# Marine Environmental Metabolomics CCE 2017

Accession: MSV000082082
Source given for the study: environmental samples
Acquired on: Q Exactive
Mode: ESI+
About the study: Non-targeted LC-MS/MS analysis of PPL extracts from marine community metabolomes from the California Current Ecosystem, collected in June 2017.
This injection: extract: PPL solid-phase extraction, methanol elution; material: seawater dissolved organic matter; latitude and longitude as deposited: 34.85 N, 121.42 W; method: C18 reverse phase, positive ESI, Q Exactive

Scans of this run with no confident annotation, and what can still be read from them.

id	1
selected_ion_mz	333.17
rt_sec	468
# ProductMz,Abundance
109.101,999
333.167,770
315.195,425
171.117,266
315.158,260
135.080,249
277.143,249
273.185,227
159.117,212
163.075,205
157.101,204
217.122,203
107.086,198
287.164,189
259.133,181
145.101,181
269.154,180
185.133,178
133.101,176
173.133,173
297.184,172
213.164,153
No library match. Formula: undetermined. Fragments with one fitting formula: 173.133 C13H17+, 171.117 C13H15+, 159.117 C12H15+, 135.080 C9H11O+, 109.101 C8H13+, 107.086 C8H11+.

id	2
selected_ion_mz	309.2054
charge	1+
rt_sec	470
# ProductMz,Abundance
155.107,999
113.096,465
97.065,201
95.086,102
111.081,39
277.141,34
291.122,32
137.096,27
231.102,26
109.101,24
The ion at 155.107 would be the monomer if this is a proton-bound dimer. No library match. Formula: undetermined. Fragments with one fitting formula: 155.107 C9H15O2+, 113.096 C7H13O+, 97.065 C6H9O+, 95.086 C7H11+.

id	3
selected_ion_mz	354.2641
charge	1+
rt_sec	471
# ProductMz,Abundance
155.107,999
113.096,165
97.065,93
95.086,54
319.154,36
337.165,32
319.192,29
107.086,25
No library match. Formula: undetermined. Fragments with one fitting formula: 155.107 C9H15O2+, 113.096 C7H13O+, 97.065 C6H9O+, 95.086 C7H11+.

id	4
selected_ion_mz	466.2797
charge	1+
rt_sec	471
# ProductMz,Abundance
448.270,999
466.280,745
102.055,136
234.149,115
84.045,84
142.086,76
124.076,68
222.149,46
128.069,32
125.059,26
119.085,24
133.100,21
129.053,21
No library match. Formula: undetermined. Fragments with one fitting formula: 142.086 C7H12NO2+, 124.076 C7H10NO+, 102.055 C4H8NO2+, 84.045 C4H6NO+.

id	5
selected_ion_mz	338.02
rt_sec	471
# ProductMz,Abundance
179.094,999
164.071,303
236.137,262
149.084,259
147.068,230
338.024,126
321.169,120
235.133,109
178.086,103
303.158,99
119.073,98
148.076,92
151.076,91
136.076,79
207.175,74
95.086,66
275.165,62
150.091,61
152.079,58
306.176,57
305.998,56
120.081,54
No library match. Formula: undetermined. Fragments with one fitting formula: 136.076 C8H10NO+, 120.081 C8H10N+, 95.086 C7H11+.

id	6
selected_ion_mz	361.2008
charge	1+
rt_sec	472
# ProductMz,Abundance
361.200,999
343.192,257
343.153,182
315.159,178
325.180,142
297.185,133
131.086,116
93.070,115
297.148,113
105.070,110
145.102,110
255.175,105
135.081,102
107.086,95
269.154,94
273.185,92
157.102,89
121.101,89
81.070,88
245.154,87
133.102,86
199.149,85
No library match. Formula: undetermined. Fragments with one fitting formula: 135.081 C9H11O+, 131.086 C10H11+, 121.101 C9H13+, 107.086 C8H11+, 105.070 C8H9+, 93.070 C7H9+, 81.070 C6H9+.

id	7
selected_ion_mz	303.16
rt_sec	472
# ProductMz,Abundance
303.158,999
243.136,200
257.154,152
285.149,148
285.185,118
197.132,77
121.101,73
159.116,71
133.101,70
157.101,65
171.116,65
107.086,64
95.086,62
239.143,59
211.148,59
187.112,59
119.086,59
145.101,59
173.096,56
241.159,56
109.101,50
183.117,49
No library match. Formula: undetermined. Fragments with one fitting formula: 159.116 C12H15+, 121.101 C9H13+, 119.086 C9H11+, 109.101 C8H13+, 107.086 C8H11+, 95.086 C7H11+.

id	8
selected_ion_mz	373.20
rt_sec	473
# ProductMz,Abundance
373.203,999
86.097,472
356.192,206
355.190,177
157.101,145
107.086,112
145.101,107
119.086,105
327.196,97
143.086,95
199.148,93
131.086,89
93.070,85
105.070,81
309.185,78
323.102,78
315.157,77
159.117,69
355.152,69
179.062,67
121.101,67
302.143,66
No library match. Formula: undetermined. Fragments with one fitting formula: 159.117 C12H15+, 143.086 C11H11+, 131.086 C10H11+, 121.101 C9H13+, 119.086 C9H11+, 107.086 C8H11+, 105.070 C8H9+, 93.070 C7H9+, 86.097 C5H12N+. Commonly read as 86.097 (leucine or isoleucine immonium), though other structures fit.

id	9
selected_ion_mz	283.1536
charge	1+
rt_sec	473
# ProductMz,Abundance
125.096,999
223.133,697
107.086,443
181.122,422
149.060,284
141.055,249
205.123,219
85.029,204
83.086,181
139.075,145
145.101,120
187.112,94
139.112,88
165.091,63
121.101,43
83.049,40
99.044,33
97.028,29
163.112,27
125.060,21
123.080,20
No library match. Formula: undetermined. Fragments with one fitting formula: 141.055 C7H9O3+, 139.112 C9H15O+, 125.096 C8H13O+, 107.086 C8H11+, 85.029 C4H5O2+, 83.086 C6H11+.

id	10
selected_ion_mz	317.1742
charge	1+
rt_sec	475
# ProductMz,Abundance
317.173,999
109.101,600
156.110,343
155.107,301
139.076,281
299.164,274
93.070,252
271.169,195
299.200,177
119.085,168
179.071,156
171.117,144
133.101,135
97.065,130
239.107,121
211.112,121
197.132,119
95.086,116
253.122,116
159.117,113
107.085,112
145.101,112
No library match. Formula: undetermined. Fragments with one fitting formula: 171.117 C13H15+, 159.117 C12H15+, 155.107 C9H15O2+, 139.076 C8H11O2+, 119.085 C9H11+, 109.101 C8H13+, 107.085 C8H11+, 97.065 C6H9O+, 95.086 C7H11+, 93.070 C7H9+.

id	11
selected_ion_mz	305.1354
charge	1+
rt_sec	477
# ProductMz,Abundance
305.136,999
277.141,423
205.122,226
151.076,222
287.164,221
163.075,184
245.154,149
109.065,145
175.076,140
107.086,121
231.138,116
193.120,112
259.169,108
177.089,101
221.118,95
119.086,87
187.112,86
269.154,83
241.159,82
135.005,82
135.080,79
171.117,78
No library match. Formula: undetermined. Fragments with one fitting formula: 151.076 C9H11O2+, 135.080 C9H11O+, 119.086 C9H11+, 109.065 C7H9O+, 107.086 C8H11+.

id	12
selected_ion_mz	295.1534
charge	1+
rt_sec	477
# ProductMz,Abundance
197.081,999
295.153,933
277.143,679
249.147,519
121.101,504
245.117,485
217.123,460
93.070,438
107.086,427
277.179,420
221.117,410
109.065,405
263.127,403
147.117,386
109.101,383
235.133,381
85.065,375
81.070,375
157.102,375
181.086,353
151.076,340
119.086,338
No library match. Formula: undetermined. Fragments with one fitting formula: 151.076 C9H11O2+, 147.117 C11H15+, 121.101 C9H13+, 119.086 C9H11+, 109.101 C8H13+, 109.065 C7H9O+, 107.086 C8H11+, 93.070 C7H9+, 85.065 C5H9O+, 81.070 C6H9+.

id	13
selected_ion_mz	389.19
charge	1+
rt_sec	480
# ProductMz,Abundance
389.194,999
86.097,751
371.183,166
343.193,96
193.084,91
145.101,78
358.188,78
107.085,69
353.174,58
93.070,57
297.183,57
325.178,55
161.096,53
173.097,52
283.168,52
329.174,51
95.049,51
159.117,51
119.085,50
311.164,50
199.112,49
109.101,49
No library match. Formula: undetermined. Fragments with one fitting formula: 159.117 C12H15+, 119.085 C9H11+, 109.101 C8H13+, 107.085 C8H11+, 95.049 C6H7O+, 93.070 C7H9+, 86.097 C5H12N+. Commonly read as 86.097 (leucine or isoleucine immonium), though other structures fit.

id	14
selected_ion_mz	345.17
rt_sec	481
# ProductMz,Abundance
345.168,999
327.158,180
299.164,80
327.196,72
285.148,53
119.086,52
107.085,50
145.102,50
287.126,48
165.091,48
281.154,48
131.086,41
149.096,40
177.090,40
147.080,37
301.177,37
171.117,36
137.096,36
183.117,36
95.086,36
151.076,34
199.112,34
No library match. Formula: undetermined. Fragments with one fitting formula: 171.117 C13H15+, 151.076 C9H11O2+, 149.096 C10H13O+, 137.096 C9H13O+, 131.086 C10H11+, 119.086 C9H11+, 107.085 C8H11+, 95.086 C7H11+.

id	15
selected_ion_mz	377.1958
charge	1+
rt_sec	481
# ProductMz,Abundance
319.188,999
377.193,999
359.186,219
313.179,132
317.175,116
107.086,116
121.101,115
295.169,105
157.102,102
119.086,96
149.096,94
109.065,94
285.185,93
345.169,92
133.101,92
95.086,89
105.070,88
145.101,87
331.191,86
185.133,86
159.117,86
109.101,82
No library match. Formula: undetermined. Fragments with one fitting formula: 159.117 C12H15+, 149.096 C10H13O+, 121.101 C9H13+, 119.086 C9H11+, 109.101 C8H13+, 109.065 C7H9O+, 107.086 C8H11+, 105.070 C8H9+, 95.086 C7H11+.

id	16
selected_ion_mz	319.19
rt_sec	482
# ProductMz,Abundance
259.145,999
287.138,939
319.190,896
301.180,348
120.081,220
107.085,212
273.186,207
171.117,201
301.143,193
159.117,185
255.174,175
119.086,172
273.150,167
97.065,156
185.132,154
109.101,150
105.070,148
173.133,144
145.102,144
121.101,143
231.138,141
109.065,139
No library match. Formula: undetermined. Fragments with one fitting formula: 173.133 C13H17+, 171.117 C13H15+, 159.117 C12H15+, 121.101 C9H13+, 120.081 C8H10N+, 119.086 C9H11+, 109.101 C8H13+, 109.065 C7H9O+, 107.085 C8H11+, 105.070 C8H9+, 97.065 C6H9O+. Commonly read as 120.081 (phenylalanine immonium), though other structures fit.

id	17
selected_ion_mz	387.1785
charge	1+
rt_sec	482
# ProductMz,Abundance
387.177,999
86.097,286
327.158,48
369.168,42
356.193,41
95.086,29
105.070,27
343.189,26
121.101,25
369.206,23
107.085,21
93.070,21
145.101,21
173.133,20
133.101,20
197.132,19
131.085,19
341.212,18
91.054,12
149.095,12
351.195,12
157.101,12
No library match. Formula: undetermined. Fragments with one fitting formula: 173.133 C13H17+, 131.085 C10H11+, 121.101 C9H13+, 107.085 C8H11+, 105.070 C8H9+, 95.086 C7H11+, 93.070 C7H9+, 86.097 C5H12N+. Commonly read as 86.097 (leucine or isoleucine immonium), though other structures fit.

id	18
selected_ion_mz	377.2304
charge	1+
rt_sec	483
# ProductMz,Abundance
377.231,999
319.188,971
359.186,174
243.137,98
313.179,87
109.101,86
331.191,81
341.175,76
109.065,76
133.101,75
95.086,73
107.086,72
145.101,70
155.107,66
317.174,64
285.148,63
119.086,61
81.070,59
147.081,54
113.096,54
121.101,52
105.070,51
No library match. Formula: undetermined. Fragments with one fitting formula: 155.107 C9H15O2+, 121.101 C9H13+, 119.086 C9H11+, 113.096 C7H13O+, 109.101 C8H13+, 109.065 C7H9O+, 107.086 C8H11+, 105.070 C8H9+, 95.086 C7H11+, 81.070 C6H9+.

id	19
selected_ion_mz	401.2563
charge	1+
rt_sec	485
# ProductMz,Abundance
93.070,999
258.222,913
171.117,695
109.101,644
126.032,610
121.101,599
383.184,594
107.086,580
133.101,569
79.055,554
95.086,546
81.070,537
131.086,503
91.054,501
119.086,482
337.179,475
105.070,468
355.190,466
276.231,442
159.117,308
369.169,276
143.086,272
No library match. Formula: undetermined. Fragments with one fitting formula: 171.117 C13H15+, 159.117 C12H15+, 143.086 C11H11+, 131.086 C10H11+, 121.101 C9H13+, 119.086 C9H11+, 109.101 C8H13+, 107.086 C8H11+, 105.070 C8H9+, 95.086 C7H11+, 93.070 C7H9+, 91.054 C7H7+, 81.070 C6H9+, 79.055 C6H7+. Commonly read as 91.054 (benzyl or tropylium), though other structures fit.

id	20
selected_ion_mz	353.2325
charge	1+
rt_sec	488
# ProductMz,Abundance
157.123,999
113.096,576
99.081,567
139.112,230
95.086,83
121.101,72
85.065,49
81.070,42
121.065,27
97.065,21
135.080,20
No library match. Formula: undetermined. Fragments with one fitting formula: 157.123 C9H17O2+, 139.112 C9H15O+, 121.101 C9H13+, 113.096 C7H13O+, 99.081 C6H11O+, 95.086 C7H11+.

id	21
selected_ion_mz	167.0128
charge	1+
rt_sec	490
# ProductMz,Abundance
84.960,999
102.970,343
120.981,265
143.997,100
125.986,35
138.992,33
Reads as inorganic or metal-containing ion.

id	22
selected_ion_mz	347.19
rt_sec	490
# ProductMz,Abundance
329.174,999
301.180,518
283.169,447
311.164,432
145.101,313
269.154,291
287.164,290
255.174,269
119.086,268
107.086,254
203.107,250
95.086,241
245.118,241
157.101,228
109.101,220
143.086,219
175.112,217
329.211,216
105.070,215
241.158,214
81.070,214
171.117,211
Probably not a sample metabolite as such: calcium adduct ion, CaC16H34NO2Cl+.
